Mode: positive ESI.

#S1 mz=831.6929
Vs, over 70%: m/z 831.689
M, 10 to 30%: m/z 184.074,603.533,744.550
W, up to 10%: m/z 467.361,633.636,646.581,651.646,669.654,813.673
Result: Tentative composition C47H96N2O7P+. Elutes at 6.9 min.

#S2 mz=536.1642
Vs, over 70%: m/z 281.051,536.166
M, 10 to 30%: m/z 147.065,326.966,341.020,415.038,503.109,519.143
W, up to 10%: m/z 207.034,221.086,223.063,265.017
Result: Reads as siloxane background ion. Elutes at 6.9 min.

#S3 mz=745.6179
Vs, over 70%: m/z 604.536
S, 30 to 70%: m/z 603.533
W, up to 10%: m/z 184.073 [C5H15NO4P+],265.252 [C18H33O+],266.256,602.611,605.562,605.956,606.149,606.517
Result: A weak lead: PE-Cer 40:1;O2, C42H85N2O6P, [M+H]+. Elutes at 6.9 min.

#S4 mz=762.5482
Vs, over 70%: m/z 184.073 [C5H15NO4P+]
S, 30 to 70%: m/z 185.076
M, 10 to 30%: m/z 186.078
W, up to 10%: m/z 125.000 [C2H6O4P+],385.275 [C25H37O3+],760.160
Result: Tentative composition C44H77NO7P+. Likely class: Glycerophospholipids. Elutes at 6.9 min.

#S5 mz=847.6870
Vs, over 70%: m/z 760.583 [C42H83NO8P+ (loss of C5H13N)]
S, 30 to 70%: m/z 662.607 [C42H80NO4+]
M, 10 to 30%: m/z 184.073 [C5H15NO4P+],660.599,661.602
W, up to 10%: m/z 789.605
Result: Probably PC 39:1, C47H92NO8P, as [M+NH4]+. A better scan would help confirm this. Elutes at 6.9 min.

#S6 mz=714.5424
Vs, over 70%: m/z 339.289 [C21H39O3+],714.540 [C40H77NO7P+ (precursor)]
S, 30 to 70%: m/z 325.274 [C20H37O3+],376.261 [C19H39NO4P+],390.276 [C20H41NO4P+],573.523 [C38H69O3+]
W, up to 10%: m/z 278.284 [C19H36N+],291.268,448.280,462.298 [C23H45NO6P+],696.531 [C40H75NO6P+ (loss of H2O)]
Result: Tentative composition C40H77NO7P+. Elutes at 7.0 min.

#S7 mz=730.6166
Vs, over 70%: m/z 550.555 [C36H72NO2+],568.565 [C36H74NO3+]
S, 30 to 70%: m/z 730.615 [C42H84NO8+ (precursor)]
M, 10 to 30%: m/z 284.295 [C18H38NO+]
W, up to 10%: m/z 266.284,532.544
Result: Probably HexCer 36:0;O2, C42H83NO8, as [M+H]+. Elutes at 7.0 min.

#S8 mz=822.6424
Vs, over 70%: m/z 681.571 [C41H77O7+],804.627
M, 10 to 30%: m/z 184.074 [C9H12O4+•],624.568,642.578,680.568 [C37H78NO9+]
W, up to 10%: m/z 262.252,264.268 [C18H34N+],635.595 [C41H79O4+],637.591 [C44H77O2+],660.599,679.562 [C45H75O4+],735.571,764.591
Result: Composition C48H88NO9+; not identified further. Elutes at 7.0 min.

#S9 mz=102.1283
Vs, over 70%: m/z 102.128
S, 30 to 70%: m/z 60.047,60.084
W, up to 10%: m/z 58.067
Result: Tentative composition C6H16N+. Elutes at 7.0 min.

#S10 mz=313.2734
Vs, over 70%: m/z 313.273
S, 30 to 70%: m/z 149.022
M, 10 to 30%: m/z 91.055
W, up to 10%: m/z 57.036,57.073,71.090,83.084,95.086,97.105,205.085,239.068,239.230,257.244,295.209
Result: Small ions: 95.086 C7H11+, 91.055 C7H7+. Possible markers: 91.055 (benzyl or tropylium). Elutes at 7.0 min.

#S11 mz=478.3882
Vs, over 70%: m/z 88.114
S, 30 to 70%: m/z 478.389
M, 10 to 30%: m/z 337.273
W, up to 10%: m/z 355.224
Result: Tentative composition C29H52NO4+. A better scan would help confirm this. Much of the strong signal is not assigned to this ion. Elutes at 7.1 min.

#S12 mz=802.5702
Vs, over 70%: m/z 184.074 [C5H15NO4P+],744.591
S, 30 to 70%: m/z 413.306,522.355,770.607
M, 10 to 30%: m/z 339.290 [C21H39O3+],340.295,385.277 [C28H35N+•],390.277,661.553,703.548,742.497 [C44H71O7P+•]
W, up to 10%: m/z 418.307 [C22H45NO4P+],605.538
Result: Composition C47H81NO7P+; not identified further. Elutes at 7.1 min.

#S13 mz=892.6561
Vs, over 70%: m/z 589.555 [C39H73O3+],794.688 [C48H92NO7+ (loss of H2O4S)]
S, 30 to 70%: m/z 874.616 [C48H90O11S+•]
M, 10 to 30%: m/z 264.269 [C18H34N+],307.300 [C21H39O+],632.637 [C42H82NO2+],707.598,761.589 [C46H81O8+],808.589 [C47H84O8S+•],812.698 [C48H94NO8+ (loss of SO3)]
W, up to 10%: m/z 540.309,614.621 [C42H80NO+],775.594,856.584
Result: Ion C48H94NO11S+, likely [M+H]+ of C48H93NO11S; structure open. A better scan would help confirm this. Elutes at 7.2 min.

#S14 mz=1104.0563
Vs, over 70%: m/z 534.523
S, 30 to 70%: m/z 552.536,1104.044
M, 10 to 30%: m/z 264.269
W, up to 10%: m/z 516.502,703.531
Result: Tentative composition C70H139N2O6+. Much of the strong signal is not assigned to this ion. Elutes at 7.2 min.

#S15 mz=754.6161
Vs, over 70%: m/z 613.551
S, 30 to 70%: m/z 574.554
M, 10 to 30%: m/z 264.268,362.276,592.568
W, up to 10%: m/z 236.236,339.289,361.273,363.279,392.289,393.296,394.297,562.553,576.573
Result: Composition C44H84NO8+; not identified further. Elutes at 7.2 min.

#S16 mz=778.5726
Vs, over 70%: m/z 778.573 [C45H81NO7P+ (precursor)]
S, 30 to 70%: m/z 389.306 [C25H41O3+],637.554
M, 10 to 30%: m/z 387.288 [C25H39O3+],390.278
W, up to 10%: m/z 385.274,386.277,392.294,393.297,512.314 [C27H47NO6P+],760.564 [C45H79NO6P+ (loss of H2O)]
Result: Composition C45H81NO7P+; not identified further. Elutes at 7.2 min.

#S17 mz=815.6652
Vs, over 70%: m/z 728.557 [C41H79NO7P+ (loss of C5H13N)],780.633,815.669 [C46H92N2O7P+ (precursor)]
S, 30 to 70%: m/z 798.644
M, 10 to 30%: m/z 339.288 [C21H39O3+],390.275 [C20H41NO4P+],587.539,600.569,618.580 [C40H76NO3+]
W, up to 10%: m/z 184.072 [C5H15NO4P+],262.253 [C18H32N+],588.567,636.589,739.625
Result: Tentative composition C46H92N2O7P+. Elutes at 7.3 min.

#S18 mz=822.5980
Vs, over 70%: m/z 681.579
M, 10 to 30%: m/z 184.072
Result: Composition C47H85NO8P+; not identified further. Elutes at 7.4 min.

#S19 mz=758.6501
Vs, over 70%: m/z 596.598 [C38H78NO3+]
S, 30 to 70%: m/z 578.587 [C38H76NO2+],758.639
W, up to 10%: m/z 184.074,284.295 [C18H38NO+],312.326,560.576
Result: Probably HexCer 38:0;O2, C44H87NO8, as [M+H]+. Elutes at 7.5 min.

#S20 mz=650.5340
Vs, over 70%: m/z 650.532 [C39H72NO6+ (precursor)]
S, 30 to 70%: m/z 379.283 [C23H39O4+]
M, 10 to 30%: m/z 353.269 [C21H37O4+],573.484 [C37H65O4+ (loss of C2H7NO2)],632.603
W, up to 10%: m/z 262.255 [C18H32N+],263.234,381.300 [C23H41O4+],407.311,545.448,614.582,614.607,633.502,633.527
Result: Tentative composition C39H72NO6+. Elutes at 7.6 min.

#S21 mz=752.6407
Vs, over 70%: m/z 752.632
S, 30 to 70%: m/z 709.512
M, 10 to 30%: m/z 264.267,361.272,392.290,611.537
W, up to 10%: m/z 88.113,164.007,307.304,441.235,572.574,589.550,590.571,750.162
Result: Tentative composition C45H86NO7+. Another ion of the same compound would help confirm this. Elutes at 7.6 min.

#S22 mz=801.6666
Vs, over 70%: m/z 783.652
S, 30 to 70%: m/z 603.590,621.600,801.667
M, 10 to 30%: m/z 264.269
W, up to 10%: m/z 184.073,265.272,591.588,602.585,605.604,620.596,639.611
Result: Tentative composition C46H90NO9+. What was isolated is the M+1 isotope of that ion. Elutes at 7.6 min.

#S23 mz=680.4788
Vs, over 70%: m/z 663.453 [C42H64O4P+ (loss of NH3)]
S, 30 to 70%: m/z 607.391 [C38H56O4P+ (loss of C4H11N)]
M, 10 to 30%: m/z 495.265 [C30H40O4P+],551.327 [C34H48O4P+],680.479 [C42H67NO4P+ (precursor)]
W, up to 10%: m/z 439.202 [C26H32O4P+]
Result: Likely Tris(2,4-di-tert-butylphenyl)phosphate, CC(C)(C)c1ccc(OP(=O)(Oc2ccc(C(C)(C)C)cc2C(C)(C)C)Oc2ccc(C(C)(C)C)cc2C(C)(C)C)c(C(C)(C)C)c1 or a close isomer (C42H63O4P, [M+NH4]+). Likely class: Organic phosphoric acids and derivatives. Elutes at 7.6 min.
Candidates for C42H63O4P [M+NH4]+, with the chance of each: 0.36 Tris(2,4-di-tert-butylphenyl)phosphate, CC(C)(C)c1ccc(OP(=O)(Oc2ccc(C(C)(C)C)cc2C(C)(C)C)Oc2ccc(C(C)(C)C)cc2C(C)(C)C)c(C(C)(C)C)c1 | 0.04 tris(3,5-ditert-butylphenyl) phosphate, CC(C)(C)c1cc(OP(=O)(Oc2cc(C(C)(C)C)cc(C(C)(C)C)c2)Oc2cc(C(C)(C)C)cc(C(C)(C)C)c2)cc(C(C)(C)C)c1 | 0.60 not listed

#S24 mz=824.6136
Vs, over 70%: m/z 683.596 [C45H79O4+]
S, 30 to 70%: m/z 806.677
M, 10 to 30%: m/z 184.073 [C5H15NO4P+],644.621 [C39H82NO5+]
W, up to 10%: m/z 264.265,805.673
Result: Tentative composition C47H87NO8P+. Elutes at 7.7 min.

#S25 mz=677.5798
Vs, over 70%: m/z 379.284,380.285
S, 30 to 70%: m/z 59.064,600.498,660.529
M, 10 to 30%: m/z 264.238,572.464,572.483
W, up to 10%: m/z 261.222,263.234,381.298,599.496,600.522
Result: Tentative composition C41H77N2O5+. Another ion of the same compound would help confirm this. Elutes at 7.7 min.

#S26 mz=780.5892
Vs, over 70%: m/z 780.589 [C45H83NO7P+ (precursor)]
S, 30 to 70%: m/z 389.304 [C25H41O3+]
M, 10 to 30%: m/z 392.293,639.569 [C43H75O3+]
W, up to 10%: m/z 294.316,307.300,361.274 [C23H37O3+],512.313 [C27H47NO6P+],762.581
Result: A weak lead: PE O-40:5, C45H82NO7P, [M+H]+. Elutes at 7.7 min.

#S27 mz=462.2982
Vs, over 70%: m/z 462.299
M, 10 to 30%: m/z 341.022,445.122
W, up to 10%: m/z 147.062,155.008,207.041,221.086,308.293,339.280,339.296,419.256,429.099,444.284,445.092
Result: Reads as siloxane background ion. A better scan would help confirm this. Elutes at 7.8 min.

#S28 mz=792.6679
Vs, over 70%: m/z 792.668 [C48H90NO7+ (precursor)]
M, 10 to 30%: m/z 264.269 [C18H34N+],612.607 [C42H78NO+]
W, up to 10%: m/z 252.268 [C17H34N+],282.279 [C18H36NO+],600.605 [C41H78NO+],614.622 [C42H80NO+],630.617 [C42H80NO2+],790.139
Result: A weak lead: HexCer 42:2;O2, C48H91NO8, [M+H-H2O]+. Elutes at 7.8 min.

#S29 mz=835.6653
Vs, over 70%: m/z 835.666 [C47H93N2NaO6P+ (precursor)]
M, 10 to 30%: m/z 652.598,776.589 [C44H84NNaO6P+ (loss of C3H9N)]
Result: Lipid SM 42:2;O2 (C47H93N2O6P, [M+Na]+); chains and positions are not fixed. Elutes at 8.0 min.

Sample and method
This injection: run type: pooled QC
Title: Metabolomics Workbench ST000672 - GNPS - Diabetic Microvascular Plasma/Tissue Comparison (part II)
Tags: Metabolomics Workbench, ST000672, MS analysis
